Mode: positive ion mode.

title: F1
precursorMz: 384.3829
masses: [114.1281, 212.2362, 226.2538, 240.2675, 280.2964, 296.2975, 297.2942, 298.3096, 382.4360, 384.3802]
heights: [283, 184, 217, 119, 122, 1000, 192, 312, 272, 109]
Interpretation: Ion formula probably C24H50NO2+. Eluted at 542 s.

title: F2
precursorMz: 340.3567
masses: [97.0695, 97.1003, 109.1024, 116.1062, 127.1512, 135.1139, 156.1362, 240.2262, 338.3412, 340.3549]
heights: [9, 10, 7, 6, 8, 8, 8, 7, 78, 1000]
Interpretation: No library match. Tentative formulas, best first: C22H46NO+ (score 0.23, explains 28%). Eluted at 530 s.

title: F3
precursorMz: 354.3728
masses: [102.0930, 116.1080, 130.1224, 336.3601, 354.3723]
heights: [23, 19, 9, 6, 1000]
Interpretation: C23H48NO+; most likely C23H47NO as [M+H]+. No structure assigned. Eluted at 542 s.

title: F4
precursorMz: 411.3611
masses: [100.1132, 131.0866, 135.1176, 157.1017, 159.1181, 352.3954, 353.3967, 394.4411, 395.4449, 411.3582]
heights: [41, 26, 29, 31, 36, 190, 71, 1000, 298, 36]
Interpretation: Ion formula C29H47O+; adduct and structure open. This ion alone may not settle the call. Much of the strong signal is not assigned to this ion. Eluted at 515 s.

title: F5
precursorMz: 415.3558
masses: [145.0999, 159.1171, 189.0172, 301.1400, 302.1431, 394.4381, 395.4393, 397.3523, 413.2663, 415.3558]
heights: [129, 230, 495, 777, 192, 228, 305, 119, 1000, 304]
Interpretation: Ion formula C28H47O2+; adduct and structure open. This scan alone may not settle the call. Much of the strong signal is not assigned to this ion. Eluted at 503 s.

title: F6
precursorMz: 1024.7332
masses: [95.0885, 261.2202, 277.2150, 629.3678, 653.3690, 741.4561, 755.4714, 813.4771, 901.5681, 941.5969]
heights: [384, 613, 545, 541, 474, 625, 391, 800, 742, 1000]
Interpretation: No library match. No formula scored well. Eluted at 520 s.

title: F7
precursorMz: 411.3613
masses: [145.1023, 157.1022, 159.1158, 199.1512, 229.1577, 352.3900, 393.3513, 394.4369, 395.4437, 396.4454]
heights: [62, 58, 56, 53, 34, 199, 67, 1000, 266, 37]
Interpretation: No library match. No formula scored well. Small ions: 157.1022 C12H13+, 145.1023 C11H13+. Eluted at 523 s.

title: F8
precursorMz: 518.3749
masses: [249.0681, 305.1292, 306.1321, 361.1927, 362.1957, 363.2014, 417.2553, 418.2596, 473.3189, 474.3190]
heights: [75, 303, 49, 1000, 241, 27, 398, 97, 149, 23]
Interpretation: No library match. Tentative formulas, best first: C31H53NO3P+ (score 0.23, explains 65%). Mass differences fit C2H7N to 473.3189. Eluted at 507 s.

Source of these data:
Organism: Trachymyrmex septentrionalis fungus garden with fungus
Acquired on: maXis
Strain: JKS1884
Material: fungus garden
Extract: dichloromethane-methanol 2:1
Method: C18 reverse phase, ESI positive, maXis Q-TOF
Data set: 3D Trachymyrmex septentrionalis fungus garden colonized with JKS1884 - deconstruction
